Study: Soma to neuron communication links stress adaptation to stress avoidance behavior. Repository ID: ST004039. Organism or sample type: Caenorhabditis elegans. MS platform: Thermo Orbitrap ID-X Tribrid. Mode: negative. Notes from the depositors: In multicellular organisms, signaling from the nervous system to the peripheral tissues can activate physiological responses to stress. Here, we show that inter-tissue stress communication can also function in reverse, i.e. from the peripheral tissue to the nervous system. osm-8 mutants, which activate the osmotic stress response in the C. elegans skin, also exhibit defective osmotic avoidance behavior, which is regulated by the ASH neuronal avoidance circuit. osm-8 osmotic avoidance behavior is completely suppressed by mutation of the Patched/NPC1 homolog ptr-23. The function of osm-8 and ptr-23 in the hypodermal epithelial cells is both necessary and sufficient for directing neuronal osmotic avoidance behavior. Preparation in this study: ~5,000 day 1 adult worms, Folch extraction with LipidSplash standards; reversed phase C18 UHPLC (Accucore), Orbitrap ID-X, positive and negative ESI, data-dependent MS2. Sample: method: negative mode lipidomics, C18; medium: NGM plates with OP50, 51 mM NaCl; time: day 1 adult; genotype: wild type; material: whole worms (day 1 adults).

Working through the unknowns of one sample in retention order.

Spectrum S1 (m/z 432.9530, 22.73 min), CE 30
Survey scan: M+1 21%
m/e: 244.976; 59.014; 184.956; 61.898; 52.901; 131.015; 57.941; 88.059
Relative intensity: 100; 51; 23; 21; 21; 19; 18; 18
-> Likely inorganic or metal-containing ion. Estimated probability 0.80.

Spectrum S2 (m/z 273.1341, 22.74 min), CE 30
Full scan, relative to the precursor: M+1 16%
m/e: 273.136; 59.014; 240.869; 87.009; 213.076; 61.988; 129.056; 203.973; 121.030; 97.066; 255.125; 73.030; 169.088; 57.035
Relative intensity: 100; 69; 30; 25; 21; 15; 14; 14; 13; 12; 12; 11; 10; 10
assignment: precursor; C2H3O2-; -; C3H3O3- loss of C10H18O3; C10H13O5- loss of C3H8O; -; C6H9O3- loss of C7H12O3; -; C7H5O2- loss of C6H16O4; C6H9O- loss of C7H12O5; -; C3H5O2-; -; C3H5O-
-> Best ion formula, uncertain: C13H21O6-. Estimated probability 0.75.

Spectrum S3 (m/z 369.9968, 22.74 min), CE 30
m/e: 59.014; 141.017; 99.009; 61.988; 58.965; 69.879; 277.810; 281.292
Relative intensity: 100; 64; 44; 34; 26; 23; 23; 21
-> No formula scored well. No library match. The spectrum may be mixed.

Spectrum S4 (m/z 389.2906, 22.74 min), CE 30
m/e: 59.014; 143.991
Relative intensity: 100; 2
assignment: C2H3O2-; -
-> Best ion formula, uncertain: C21H41O6-. Estimated probability 0.88. The spectrum may be mixed.

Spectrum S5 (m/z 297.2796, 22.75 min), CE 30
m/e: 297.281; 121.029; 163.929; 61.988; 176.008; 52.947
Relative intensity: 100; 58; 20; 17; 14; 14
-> Best ion formula, uncertain: C19H37O2-. The spectrum may be mixed.

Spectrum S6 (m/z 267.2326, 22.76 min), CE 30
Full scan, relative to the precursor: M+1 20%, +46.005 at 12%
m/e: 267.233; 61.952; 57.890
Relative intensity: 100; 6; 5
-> Best ion formula, uncertain: C17H31O2-. A better scan would help confirm this.

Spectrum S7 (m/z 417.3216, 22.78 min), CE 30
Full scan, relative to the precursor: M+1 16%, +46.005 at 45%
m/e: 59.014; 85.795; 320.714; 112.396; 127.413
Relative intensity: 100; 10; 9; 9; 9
assignment: C2H3O2-; -; -; -; -
-> The ion is C23H45O6-. A better scan would help confirm this. Estimated probability 0.92.

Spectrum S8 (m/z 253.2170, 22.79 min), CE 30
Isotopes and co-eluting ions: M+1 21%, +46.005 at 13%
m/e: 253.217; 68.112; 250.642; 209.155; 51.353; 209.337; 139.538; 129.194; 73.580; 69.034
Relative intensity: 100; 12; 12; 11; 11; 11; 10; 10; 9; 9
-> Best ion formula, uncertain: C16H29O2-. A better scan would help confirm this.

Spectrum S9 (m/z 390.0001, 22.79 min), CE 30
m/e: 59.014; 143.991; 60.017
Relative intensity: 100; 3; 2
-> Reads as salt cluster ion (C8H12NO11Na4-). Estimated probability 0.97. The spectrum may be mixed.

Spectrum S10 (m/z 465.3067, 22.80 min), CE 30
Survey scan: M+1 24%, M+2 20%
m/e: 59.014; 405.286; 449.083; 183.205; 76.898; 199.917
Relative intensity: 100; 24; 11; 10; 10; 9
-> Mass differences fit C2H4O2 to 405.286. Ranked ion formulas (unconfirmed): C23H45O9- 0.53. Assuming C23H45O9-: fragment formulas: 405.286 C21H41O7-, 59.014 C2H3O2-. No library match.

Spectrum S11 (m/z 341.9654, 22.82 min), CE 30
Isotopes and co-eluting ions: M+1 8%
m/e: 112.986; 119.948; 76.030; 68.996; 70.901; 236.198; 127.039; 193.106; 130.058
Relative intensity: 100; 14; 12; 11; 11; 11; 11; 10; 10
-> Likely inorganic or metal-containing ion. A better scan would help confirm this. Estimated probability 0.78.

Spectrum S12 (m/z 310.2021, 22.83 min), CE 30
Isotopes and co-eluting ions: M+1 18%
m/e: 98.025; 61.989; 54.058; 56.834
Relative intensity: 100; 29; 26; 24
assignment: C4H4NO2-; -; -; -
-> Best ion formula, uncertain: C17H28NO4-. A better scan would help confirm this. Estimated probability 0.90.

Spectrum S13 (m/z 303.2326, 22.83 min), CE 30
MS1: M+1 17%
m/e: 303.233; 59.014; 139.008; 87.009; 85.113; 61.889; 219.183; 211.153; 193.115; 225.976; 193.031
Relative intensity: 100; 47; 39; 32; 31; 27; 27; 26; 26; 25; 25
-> The ion is C20H31O2-. A better scan would help confirm this. Much of the strong signal is not assigned to this ion.

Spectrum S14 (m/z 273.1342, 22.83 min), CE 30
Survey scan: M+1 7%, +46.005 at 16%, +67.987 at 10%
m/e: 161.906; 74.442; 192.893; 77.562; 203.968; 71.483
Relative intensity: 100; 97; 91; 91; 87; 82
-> Best ion formula, uncertain: C13H21O6-. A better scan would help confirm this. Much of the strong signal is not assigned to this ion.

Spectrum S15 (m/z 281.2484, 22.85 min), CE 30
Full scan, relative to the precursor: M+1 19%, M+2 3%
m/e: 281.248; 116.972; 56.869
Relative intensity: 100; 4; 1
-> Best ion formula, uncertain: C18H33O2-. A better scan would help confirm this.

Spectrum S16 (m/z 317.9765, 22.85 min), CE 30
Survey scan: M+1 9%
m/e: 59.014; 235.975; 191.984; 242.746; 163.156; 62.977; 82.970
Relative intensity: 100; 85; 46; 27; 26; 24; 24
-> Reads as salt cluster ion (C6H11NO8PNaK-). A better scan would help confirm this. Estimated probability 0.93.

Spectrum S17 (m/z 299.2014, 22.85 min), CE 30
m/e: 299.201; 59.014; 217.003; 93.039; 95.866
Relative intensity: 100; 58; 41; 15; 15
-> Best ion formula, uncertain: C20H27O2-. A better scan would help confirm this. The spectrum may be mixed.

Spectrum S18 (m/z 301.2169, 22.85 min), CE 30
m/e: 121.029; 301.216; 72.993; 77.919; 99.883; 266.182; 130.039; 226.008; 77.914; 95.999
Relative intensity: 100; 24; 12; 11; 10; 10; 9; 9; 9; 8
assignment: C7H5O2- loss of C13H24; precursor; -; -; -; -; -; -; -; -
-> Best ion formula, uncertain: C20H29O2-. Estimated probability 0.85. The spectrum may be mixed.

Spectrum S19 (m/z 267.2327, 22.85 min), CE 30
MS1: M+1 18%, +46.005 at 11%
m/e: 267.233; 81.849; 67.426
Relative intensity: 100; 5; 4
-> Best ion formula, uncertain: C17H31O2-. A better scan would help confirm this.

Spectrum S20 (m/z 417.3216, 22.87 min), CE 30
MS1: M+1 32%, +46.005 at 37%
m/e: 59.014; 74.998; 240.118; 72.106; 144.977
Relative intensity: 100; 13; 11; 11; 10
assignment: C2H3O2-; -; -; -; -
-> Best ion formula, uncertain: C23H45O6-. Estimated probability 0.87.

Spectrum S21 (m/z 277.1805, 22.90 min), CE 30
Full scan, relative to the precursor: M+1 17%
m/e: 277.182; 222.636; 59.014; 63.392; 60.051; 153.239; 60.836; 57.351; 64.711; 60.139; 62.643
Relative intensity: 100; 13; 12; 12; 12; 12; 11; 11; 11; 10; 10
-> Best ion formula, uncertain: C17H25O3-. A better scan would help confirm this.

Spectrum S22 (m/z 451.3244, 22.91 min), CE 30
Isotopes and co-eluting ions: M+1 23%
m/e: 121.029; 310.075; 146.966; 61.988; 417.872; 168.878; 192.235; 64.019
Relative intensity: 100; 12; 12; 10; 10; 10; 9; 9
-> No formula scored well. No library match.

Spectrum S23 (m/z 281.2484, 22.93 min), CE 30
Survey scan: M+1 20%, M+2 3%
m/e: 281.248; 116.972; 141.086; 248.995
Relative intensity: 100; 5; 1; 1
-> Best ion formula, uncertain: C18H33O2-. A better scan would help confirm this.

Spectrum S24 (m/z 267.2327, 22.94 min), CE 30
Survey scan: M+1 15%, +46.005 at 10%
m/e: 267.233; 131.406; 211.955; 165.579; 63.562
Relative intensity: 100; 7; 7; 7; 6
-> Best ion formula, uncertain: C17H31O2-. A better scan would help confirm this.

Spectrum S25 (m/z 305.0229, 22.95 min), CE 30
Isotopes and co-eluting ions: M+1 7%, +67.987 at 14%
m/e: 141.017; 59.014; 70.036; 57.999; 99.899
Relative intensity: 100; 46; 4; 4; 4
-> Reads as salt cluster ion (C8H12O8Na3-). A better scan would help confirm this. Estimated probability 0.94.

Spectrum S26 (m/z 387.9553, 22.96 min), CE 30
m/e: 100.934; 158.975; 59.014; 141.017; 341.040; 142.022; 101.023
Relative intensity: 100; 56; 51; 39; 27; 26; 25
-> Likely inorganic or metal-containing ion. A better scan would help confirm this. Estimated probability 0.78. The spectrum may be mixed.

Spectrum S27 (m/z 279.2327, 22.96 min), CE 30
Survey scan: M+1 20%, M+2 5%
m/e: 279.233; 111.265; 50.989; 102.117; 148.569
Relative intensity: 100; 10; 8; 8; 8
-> The ion is C18H31O2-. A better scan would help confirm this.

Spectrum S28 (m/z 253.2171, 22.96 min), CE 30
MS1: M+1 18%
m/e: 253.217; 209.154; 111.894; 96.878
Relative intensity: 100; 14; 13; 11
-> C16H29O2-; most likely C16H30O2 as [M-H]-. No structure assigned.

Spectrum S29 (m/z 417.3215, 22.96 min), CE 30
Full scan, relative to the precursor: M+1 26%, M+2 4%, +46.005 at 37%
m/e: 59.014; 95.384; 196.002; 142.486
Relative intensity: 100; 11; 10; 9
assignment: C2H3O2-; -; -; -
-> The ion is C23H45O6-. A better scan would help confirm this. Estimated probability 0.96.
